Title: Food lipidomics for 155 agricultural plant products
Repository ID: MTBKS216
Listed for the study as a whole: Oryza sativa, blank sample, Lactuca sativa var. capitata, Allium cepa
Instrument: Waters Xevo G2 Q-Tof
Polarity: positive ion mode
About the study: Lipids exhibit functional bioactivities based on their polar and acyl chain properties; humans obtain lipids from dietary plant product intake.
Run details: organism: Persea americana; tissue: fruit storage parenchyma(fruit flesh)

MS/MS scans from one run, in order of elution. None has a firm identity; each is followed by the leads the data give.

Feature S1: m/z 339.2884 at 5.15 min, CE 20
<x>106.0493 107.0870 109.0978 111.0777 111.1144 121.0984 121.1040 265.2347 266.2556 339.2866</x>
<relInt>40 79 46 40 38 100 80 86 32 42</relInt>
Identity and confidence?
Tentative composition C21H39O3+. May be an in-source fragment. Much of the strong signal is not assigned to this ion.

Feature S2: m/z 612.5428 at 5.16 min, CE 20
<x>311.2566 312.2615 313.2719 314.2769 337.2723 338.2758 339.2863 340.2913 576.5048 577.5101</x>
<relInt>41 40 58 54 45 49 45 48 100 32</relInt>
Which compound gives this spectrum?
Tentative composition C37H72NO5+. What was isolated is the M+2 isotope of that ion.

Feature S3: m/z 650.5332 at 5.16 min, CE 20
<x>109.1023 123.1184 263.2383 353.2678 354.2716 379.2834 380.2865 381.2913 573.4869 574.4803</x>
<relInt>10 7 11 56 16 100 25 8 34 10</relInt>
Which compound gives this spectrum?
Tentative composition C39H72NO6+.
Assigned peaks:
574.4803 = C36H64NO4+
573.4869 = C37H65O4+
379.2834 = C23H39O4+
353.2678 = C21H37O4+
263.2383 = C18H31O+

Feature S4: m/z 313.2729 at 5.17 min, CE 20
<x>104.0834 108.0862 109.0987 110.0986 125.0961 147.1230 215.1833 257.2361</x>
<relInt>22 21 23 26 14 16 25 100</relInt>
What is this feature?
Ion formula C19H37O3+; adduct and structure open. May be an in-source fragment. Much of the strong signal is not assigned to this ion.

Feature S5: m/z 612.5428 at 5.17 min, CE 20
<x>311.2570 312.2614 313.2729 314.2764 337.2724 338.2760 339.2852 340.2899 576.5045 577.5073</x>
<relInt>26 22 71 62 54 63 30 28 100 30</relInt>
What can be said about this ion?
Tentative composition C37H72NO5+. What was isolated is the M+2 isotope of that ion.

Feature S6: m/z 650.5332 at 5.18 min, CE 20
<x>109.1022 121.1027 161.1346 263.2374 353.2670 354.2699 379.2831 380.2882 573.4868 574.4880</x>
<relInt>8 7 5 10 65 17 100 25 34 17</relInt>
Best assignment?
Tentative composition C39H72NO6+.
Assigned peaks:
573.4868 = C37H65O4+
379.2831 = C23H39O4+
353.2670 = C21H37O4+
263.2374 = C18H31O+
109.1022 = C8H13+

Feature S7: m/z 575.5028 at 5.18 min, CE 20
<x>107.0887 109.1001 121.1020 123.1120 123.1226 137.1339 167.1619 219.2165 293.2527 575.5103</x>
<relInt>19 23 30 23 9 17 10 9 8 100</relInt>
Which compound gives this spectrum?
No formula scored well. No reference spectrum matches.

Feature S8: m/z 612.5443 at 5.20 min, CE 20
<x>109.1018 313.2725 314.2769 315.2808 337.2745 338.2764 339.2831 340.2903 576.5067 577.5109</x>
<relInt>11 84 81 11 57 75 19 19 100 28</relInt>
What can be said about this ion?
Ion formula C37H72NO5+; adduct and structure open. What was isolated is the M+2 isotope of that ion.

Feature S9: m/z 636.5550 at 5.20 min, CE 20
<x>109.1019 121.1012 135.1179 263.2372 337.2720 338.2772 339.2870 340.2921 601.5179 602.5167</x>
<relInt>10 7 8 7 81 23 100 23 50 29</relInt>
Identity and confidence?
Ion formula C39H74NO5+; adduct and structure open. Likely class: Glycerolipids.
Assigned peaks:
602.5167 = C38H68NO4+
601.5179 = C39H69O4+
337.2720 = C21H37O3+
263.2372 = C18H31O+
109.1019 = C8H13+

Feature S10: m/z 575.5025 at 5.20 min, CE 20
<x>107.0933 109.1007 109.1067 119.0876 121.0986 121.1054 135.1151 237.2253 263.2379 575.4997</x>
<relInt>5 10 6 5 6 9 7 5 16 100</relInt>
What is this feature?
Tentative composition C37H67O4+.

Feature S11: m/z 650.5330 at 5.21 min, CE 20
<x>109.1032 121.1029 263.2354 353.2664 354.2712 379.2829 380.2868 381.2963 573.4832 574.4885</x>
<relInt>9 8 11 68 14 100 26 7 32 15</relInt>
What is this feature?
Tentative composition C39H72NO6+.
Assigned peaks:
379.2829 = C23H39O4+
353.2664 = C21H37O4+
263.2354 = C18H31O+

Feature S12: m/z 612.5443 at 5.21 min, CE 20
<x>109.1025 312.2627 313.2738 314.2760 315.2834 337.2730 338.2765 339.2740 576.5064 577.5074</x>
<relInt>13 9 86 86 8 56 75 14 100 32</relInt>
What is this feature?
Tentative composition C37H72NO5+. What was isolated is the M+2 isotope of that ion.

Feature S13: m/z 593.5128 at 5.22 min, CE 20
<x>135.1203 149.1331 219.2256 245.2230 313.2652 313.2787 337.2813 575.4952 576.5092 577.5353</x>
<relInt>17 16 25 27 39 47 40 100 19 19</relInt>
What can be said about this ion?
Tentative composition C37H69O5+. Much of the strong signal is not assigned to this ion.

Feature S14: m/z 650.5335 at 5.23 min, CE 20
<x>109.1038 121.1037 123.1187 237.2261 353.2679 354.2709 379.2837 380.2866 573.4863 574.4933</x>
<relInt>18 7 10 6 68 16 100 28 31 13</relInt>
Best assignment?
Tentative composition C39H72NO6+.
Assigned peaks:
574.4933 = C37H66O4+•
573.4863 = C37H65O4+
379.2837 = C23H39O4+
353.2679 = C21H37O4+

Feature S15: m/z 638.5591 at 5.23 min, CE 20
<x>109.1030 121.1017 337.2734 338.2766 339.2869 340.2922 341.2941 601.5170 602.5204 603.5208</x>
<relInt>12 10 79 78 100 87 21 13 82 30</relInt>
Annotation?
Tentative composition C39H74NO5+. What was isolated is the M+2 isotope of that ion.

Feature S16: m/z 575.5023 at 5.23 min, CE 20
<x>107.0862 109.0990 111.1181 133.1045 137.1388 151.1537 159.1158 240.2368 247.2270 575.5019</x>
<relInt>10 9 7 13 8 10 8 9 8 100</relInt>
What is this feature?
Tentative composition C37H67O4+. This ion alone may not settle the call.

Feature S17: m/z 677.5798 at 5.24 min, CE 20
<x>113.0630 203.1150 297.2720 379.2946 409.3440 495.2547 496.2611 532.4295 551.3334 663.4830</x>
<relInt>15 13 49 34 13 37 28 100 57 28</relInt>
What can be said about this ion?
Tentative composition C41H77N2O5+. This ion alone may not settle the call. Much of the strong signal is not assigned to this ion.

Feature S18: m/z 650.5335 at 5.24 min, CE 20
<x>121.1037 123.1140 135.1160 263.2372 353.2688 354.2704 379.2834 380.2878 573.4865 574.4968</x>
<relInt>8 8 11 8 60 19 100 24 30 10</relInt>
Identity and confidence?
Tentative composition C39H72NO6+.
Assigned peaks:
574.4968 = C37H66O4+•
573.4865 = C37H65O4+
379.2834 = C23H39O4+
353.2688 = C21H37O4+
263.2372 = C18H31O+

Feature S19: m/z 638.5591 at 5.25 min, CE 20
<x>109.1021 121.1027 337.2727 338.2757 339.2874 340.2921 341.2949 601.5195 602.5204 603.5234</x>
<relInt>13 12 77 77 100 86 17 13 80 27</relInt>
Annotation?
Tentative composition C39H74NO5+. What was isolated is the M+2 isotope of that ion.

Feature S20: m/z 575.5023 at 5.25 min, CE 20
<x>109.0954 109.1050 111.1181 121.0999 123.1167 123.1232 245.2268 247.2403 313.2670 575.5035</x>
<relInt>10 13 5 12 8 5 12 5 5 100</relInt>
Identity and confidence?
Tentative composition C37H67O4+.

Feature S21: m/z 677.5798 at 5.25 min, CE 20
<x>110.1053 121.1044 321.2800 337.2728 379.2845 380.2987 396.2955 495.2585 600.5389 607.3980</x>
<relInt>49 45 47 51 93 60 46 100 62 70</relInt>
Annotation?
Tentative composition C41H77N2O5+. This ion alone may not settle the call.

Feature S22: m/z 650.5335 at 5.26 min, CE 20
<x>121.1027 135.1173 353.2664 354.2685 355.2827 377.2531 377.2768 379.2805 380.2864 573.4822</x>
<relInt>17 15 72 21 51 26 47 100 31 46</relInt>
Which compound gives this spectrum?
Tentative composition C39H72NO6+. This scan alone may not settle the call.

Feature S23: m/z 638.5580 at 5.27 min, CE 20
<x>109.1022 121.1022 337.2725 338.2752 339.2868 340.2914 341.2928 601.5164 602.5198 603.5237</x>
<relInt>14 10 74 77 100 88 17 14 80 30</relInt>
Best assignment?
By mass alone: 109.1022 C8H13+. No formula scored well. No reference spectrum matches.

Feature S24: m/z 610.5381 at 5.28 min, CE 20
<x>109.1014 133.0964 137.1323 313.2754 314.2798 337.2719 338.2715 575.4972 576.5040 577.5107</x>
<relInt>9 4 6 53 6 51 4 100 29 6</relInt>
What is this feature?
Ion formula C37H72NO5+; adduct and structure open.

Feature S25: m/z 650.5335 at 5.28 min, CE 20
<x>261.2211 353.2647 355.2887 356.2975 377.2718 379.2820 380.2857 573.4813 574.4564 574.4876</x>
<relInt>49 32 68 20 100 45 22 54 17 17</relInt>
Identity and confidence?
Tentative composition C39H72NO6+. This scan alone may not settle the call.

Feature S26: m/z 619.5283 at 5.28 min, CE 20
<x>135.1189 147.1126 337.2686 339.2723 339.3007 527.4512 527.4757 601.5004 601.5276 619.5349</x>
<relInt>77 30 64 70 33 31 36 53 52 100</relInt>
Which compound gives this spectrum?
By mass alone: 147.1126 C6H15N2O2+. No formula scored well. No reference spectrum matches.

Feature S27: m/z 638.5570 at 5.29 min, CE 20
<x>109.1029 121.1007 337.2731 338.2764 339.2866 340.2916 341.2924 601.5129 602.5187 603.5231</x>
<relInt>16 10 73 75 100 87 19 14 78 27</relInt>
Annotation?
No formula scored well. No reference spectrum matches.

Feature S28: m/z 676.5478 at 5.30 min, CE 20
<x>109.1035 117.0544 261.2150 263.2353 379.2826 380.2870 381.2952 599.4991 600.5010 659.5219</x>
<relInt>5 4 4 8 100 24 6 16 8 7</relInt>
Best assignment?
Tentative composition C41H74NO6+. This scan alone may not settle the call.
Assigned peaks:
659.5219 = C41H71O6+
379.2826 = C23H39O4+
263.2353 = C18H31O+

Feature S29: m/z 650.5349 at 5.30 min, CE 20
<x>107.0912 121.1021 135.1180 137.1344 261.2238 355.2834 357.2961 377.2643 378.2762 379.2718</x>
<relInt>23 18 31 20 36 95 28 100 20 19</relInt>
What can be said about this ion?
Tentative composition C39H72NO6+.

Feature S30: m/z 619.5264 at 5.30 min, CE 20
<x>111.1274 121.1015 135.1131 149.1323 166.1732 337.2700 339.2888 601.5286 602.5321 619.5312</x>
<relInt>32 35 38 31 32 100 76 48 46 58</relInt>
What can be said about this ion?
Ion formula C39H71O5+; adduct and structure open.
